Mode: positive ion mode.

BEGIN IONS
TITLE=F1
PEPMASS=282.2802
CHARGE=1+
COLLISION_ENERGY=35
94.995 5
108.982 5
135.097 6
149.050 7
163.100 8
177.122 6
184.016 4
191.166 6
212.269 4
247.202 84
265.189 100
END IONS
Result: Best ion formula, uncertain: C18H36NO+. This scan alone may not settle the call. Some main peaks are unassigned, so the spectrum may be mixed. RT = 6000 s

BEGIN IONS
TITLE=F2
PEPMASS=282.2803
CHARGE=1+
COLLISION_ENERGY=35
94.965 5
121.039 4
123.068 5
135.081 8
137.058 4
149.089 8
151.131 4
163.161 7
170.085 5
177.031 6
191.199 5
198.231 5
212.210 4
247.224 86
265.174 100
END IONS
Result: Best ion formula, uncertain: C18H36NO+. This scan alone may not settle the call. Some main peaks are unassigned, so the spectrum may be mixed. RT = 6007 s

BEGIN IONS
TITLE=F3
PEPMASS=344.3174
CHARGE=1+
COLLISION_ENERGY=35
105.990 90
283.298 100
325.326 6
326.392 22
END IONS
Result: The ion is C20H42NO3+. This scan alone may not settle the call. Some main peaks are unassigned, so the spectrum may be mixed. RT = 6038 s

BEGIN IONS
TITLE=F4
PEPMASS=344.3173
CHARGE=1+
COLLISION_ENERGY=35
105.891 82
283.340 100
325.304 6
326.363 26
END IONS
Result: The ion is C20H42NO3+. This scan alone may not settle the call. Some main peaks are unassigned, so the spectrum may be mixed. RT = 6041 s

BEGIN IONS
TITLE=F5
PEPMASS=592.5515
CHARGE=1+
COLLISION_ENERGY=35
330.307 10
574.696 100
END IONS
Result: Likely inorganic or metal-containing ion. RT = 6071 s

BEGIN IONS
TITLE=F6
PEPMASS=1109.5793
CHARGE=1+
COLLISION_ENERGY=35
831.420 100
859.489 35 C50H69NO11+•
END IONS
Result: Best ion formula, uncertain: C59H85N2O18+. RT = 6108 s.
Structure candidates for C59H84N2O18 [M+H]+, most likely first: Candicidin, CC1C=CC=CC=CC=CC=CC=CC=CC(OC2OC(C)C(O)C(N)C2O)CC(O)C(C(=O)O)C(O)CC(=O)CC(O)CC(O)CC(O)CC(=O)CCCC(=O)CC(=O)OC1C(C)CC(C)C(O)CC(=O)c1ccc(N)cc1 0.49; something else 0.51

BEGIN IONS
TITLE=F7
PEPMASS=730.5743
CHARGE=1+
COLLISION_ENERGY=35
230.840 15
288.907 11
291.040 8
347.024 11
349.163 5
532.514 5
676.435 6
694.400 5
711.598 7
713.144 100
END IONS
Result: Best ion formula, uncertain: C41H81NO7P+. Some main peaks are unassigned, so the spectrum may be mixed. RT = 6154 s

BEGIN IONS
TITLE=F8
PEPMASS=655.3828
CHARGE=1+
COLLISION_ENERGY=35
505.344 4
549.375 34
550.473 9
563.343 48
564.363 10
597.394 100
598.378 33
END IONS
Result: Candidate ion formulas, none certain: C40H52FN4OS+, score 0.10. RT = 6198 s

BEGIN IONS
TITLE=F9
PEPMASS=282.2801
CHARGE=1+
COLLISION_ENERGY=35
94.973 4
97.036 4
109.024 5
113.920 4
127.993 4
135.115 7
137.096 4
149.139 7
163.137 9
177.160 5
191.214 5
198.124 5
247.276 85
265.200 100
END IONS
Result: Best ion formula, uncertain: C18H36NO+. This scan alone may not settle the call. Some main peaks are unassigned, so the spectrum may be mixed. RT = 6286 s

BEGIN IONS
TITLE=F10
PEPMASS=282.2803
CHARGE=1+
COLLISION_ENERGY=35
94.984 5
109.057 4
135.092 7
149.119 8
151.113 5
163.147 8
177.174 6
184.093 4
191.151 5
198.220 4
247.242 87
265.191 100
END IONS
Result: Best ion formula, uncertain: C18H36NO+. This scan alone may not settle the call. Some main peaks are unassigned, so the spectrum may be mixed. RT = 6288 s

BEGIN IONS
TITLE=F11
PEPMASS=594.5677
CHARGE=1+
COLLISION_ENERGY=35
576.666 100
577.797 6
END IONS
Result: Likely inorganic or metal-containing ion. RT = 6294 s

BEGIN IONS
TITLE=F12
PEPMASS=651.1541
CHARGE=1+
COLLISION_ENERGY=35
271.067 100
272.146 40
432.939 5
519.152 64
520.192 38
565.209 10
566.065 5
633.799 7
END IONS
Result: Candidate ion formulas, none certain: C21H37N2O17P2+, score 0.09. RT = 6312 s

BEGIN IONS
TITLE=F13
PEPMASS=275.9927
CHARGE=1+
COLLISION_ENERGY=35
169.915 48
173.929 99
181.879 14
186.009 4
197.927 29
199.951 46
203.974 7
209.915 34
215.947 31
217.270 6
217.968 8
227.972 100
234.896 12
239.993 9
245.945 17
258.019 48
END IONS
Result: Likely inorganic or metal-containing ion. RT = 6317 s

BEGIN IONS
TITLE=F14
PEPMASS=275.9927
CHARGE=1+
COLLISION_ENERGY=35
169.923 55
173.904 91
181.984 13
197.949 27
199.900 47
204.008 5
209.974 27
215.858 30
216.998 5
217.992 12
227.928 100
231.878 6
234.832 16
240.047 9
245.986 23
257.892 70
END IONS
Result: Likely inorganic or metal-containing ion. RT = 6321 s

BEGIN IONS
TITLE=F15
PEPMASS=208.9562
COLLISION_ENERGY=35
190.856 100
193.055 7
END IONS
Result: Likely inorganic or metal-containing ion. RT = 6325 s

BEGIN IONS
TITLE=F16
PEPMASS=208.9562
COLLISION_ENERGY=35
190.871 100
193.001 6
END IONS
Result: Likely inorganic or metal-containing ion. RT = 6327 s

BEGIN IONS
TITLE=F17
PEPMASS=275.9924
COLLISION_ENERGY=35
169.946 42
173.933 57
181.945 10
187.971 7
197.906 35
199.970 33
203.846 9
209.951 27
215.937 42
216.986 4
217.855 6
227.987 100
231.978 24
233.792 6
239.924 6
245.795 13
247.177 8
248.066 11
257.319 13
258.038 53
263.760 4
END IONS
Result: Likely inorganic or metal-containing ion. RT = 6344 s

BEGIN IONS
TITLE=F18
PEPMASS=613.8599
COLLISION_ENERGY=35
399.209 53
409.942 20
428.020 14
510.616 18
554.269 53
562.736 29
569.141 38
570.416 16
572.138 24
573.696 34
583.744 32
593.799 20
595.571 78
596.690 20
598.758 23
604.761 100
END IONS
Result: Likely inorganic or metal-containing ion. RT = 6347 s

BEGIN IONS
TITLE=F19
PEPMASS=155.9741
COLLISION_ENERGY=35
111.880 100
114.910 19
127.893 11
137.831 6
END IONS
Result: Likely inorganic or metal-containing ion. RT = 6348 s

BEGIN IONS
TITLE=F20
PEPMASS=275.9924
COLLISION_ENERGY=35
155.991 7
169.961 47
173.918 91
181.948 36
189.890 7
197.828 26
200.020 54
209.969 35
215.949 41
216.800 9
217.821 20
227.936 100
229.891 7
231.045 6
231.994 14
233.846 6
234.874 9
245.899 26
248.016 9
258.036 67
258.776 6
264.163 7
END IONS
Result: Likely inorganic or metal-containing ion. RT = 6350 s

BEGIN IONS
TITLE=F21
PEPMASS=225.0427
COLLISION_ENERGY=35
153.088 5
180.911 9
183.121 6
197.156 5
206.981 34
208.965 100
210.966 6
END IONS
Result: Likely inorganic or metal-containing ion. RT = 6351 s

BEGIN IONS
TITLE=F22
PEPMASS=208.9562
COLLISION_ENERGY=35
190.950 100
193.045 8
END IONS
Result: Likely inorganic or metal-containing ion. RT = 6356 s

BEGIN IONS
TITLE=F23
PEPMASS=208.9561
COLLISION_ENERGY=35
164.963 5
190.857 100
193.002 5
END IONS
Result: Likely inorganic or metal-containing ion. The spectrum may be mixed. RT = 6359 s

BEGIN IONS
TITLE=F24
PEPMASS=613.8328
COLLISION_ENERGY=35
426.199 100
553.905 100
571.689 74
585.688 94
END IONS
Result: Likely inorganic or metal-containing ion. The spectrum may be mixed. RT = 6382 s

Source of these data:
Listed for the study as a whole: Petroselinum crispum, blank sample
Mass spectrometer: LTQ-FT (Thermo Fisher Scientific)
Run details: tissue: shoot; organism: Petroselinum crispum; treatment: cultivation shelf grown, 15N labeled; cultivar: Paramount
Title: LC-MS analysis of parsley
